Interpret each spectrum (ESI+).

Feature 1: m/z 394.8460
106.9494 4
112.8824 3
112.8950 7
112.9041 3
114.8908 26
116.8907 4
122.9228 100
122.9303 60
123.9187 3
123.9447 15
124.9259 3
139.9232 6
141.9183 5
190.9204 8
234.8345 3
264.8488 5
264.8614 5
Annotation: Reads as inorganic or metal-containing ion. RT 0.4 min.

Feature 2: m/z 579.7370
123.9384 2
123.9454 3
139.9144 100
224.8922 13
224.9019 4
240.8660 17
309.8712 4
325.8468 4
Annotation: Reads as inorganic or metal-containing ion. RT 0.4 min.

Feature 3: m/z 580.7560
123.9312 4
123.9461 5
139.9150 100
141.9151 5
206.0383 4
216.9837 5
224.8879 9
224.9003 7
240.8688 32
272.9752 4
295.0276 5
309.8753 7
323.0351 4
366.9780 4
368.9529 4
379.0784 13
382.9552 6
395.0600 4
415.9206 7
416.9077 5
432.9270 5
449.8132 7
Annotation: Reads as inorganic or metal-containing ion. RT 0.4 min.

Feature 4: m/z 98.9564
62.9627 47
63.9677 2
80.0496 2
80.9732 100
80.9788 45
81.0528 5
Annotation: Reads as inorganic or metal-containing ion. RT 0.5 min.

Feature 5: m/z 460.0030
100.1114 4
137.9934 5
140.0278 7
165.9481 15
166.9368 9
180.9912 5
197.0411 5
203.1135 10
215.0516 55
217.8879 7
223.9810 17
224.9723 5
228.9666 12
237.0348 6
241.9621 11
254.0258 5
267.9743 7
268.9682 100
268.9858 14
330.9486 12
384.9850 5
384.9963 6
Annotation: Reads as inorganic or metal-containing ion. RT 0.8 min.

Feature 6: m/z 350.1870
81.0716 6
83.0883 9
100.1126 100 C6H14N+
107.0529 5
116.1073 5 C6H14NO+
127.0760 8 C7H11O2+
130.0577 5
135.1001 5
143.0710 16
145.0426 5
146.1161 6 C7H16NO2+
174.1494 6
208.9901 7
218.0634 8
218.1016 7
231.0013 6
250.0624 7 C14H8N3O2+ (loss of C7H16)
268.1082 6 C15H14N3O2+ (loss of C6H10)
269.0961 7
291.1128 7 C18H15N2O2+ (loss of C3H9N)
304.1574 5
332.1729 5 C21H22N3O+ (loss of H2O)
Annotation: Tentative composition C21H24N3O2+. A better scan would help confirm this. RT 2.8 min.

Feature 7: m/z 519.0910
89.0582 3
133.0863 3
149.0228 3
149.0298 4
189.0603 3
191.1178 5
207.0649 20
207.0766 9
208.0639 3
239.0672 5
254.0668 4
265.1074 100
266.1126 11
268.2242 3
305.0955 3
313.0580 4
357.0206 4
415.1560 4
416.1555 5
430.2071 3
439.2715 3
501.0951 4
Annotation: Tentative composition C28H23O6S2+. RT 5.1 min.

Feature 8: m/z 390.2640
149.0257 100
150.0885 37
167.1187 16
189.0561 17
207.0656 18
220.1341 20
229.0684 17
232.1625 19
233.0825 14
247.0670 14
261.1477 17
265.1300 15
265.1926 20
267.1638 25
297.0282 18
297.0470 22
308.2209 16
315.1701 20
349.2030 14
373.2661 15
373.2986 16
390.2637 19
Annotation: Tentative composition C23H36NO4+. RT 6.4 min.

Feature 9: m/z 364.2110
105.0686 4 C8H9+
114.0218 10
114.0283 4
119.0873 12
125.0957 4 C8H13O+
141.0707 4
178.0882 4
179.1002 6
196.0968 100 C10H14NO3+ (loss of C10H16O2)
196.1080 37
196.1388 5
197.1009 8
218.0549 4
224.1423 5
234.1899 9
238.0721 6 C11H12NO5+ (loss of C9H18)
252.0774 4
287.2055 5
288.1988 4
305.1841 4
334.7016 4
349.1687 4
Annotation: Tentative composition C20H30NO5+. RT 8.8 min.

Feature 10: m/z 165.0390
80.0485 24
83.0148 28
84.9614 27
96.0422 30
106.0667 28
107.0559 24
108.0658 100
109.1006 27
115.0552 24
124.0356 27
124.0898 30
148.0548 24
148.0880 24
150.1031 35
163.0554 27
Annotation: Tentative composition C4H6N4NaO2+. This ion alone may not settle the call. RT 8.9 min.

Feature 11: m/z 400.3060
109.1034 3
134.0642 3
157.1677 3
239.1364 4
250.0672 3
283.2640 100 C18H35O2+ (loss of C4H7NO3)
283.2907 5
284.2697 21
296.2873 5
296.3043 2
297.2978 29
298.3148 2
302.1457 3
303.1340 3
319.2292 3
327.1298 3
341.1570 4
359.1764 3
360.1685 2
360.2030 2
361.2528 3
383.1754 2
Annotation: Tentative composition C22H42NO5+. RT 9.0 min.

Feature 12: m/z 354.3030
81.0675 19
81.0752 8
95.0808 7
98.0963 100 C6H12N+
99.1065 15
107.0860 9 C8H11+
116.1060 13 C6H14NO+
119.0922 8
123.1156 8 C9H15+
124.1207 8
127.9930 9
151.1092 8
185.1747 7
217.1258 7
237.1493 6
238.1958 6
254.8658 9
271.2808 7
272.2858 12
313.1832 10
313.2156 21
337.8899 10
Annotation: Tentative composition C21H40NO3+. A better scan would help confirm this. RT 9.4 min.

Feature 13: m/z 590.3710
87.0429 15 C4H7O2+
103.0406 100 C4H7O3+
131.0716 50 C6H11O3+
131.0773 13
132.1680 13
133.0881 21
165.0956 36
175.1007 22
191.0964 23
207.1219 19 C9H19O5+
233.1887 14 C16H25O+
235.1218 46
245.1942 14
277.2182 42 C18H29O2+
278.2157 24
321.2400 14 C20H33O3+
323.1706 16 C14H27O8+
329.2012 21
461.2468 13
549.2271 19
573.3632 15
575.7121 30
Annotation: Tentative composition C33H52NO8+. RT 9.6 min.

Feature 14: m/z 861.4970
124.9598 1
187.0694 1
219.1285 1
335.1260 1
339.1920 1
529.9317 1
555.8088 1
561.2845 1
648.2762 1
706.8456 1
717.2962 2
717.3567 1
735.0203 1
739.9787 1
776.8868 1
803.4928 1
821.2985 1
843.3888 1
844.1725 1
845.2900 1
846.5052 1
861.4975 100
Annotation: Tentative composition C42H78KO15+. This ion alone may not settle the call. RT 9.8 min.

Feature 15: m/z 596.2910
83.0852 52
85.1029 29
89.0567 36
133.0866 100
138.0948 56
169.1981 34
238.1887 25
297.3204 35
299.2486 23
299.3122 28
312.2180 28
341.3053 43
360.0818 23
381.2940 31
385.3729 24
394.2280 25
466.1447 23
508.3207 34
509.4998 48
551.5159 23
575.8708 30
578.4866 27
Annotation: Tentative composition C26H46NO14+. RT 13.0 min.

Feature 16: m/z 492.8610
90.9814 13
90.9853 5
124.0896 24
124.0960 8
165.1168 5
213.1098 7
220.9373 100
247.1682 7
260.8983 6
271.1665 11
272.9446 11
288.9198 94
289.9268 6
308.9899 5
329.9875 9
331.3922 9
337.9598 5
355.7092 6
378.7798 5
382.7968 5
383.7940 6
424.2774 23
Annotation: Reads as inorganic or metal-containing ion. RT 16.6 min.

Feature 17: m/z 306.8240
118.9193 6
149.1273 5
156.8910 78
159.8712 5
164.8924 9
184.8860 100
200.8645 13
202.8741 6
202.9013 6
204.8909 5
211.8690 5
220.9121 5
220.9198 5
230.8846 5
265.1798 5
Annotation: Reads as inorganic or metal-containing ion. RT 16.6 min.

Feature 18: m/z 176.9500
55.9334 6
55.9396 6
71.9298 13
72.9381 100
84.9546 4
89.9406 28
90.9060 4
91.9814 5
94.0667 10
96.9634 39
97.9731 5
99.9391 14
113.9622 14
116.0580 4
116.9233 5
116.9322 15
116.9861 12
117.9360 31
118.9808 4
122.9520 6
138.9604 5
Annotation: Reads as inorganic or metal-containing ion. RT 17.4 min.

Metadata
Source given for the study: cover crops
Preparation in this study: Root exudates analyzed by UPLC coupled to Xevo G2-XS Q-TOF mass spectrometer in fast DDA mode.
Material: root exudate
Title: CoverCrop RootExudates LCMS/MS DDA
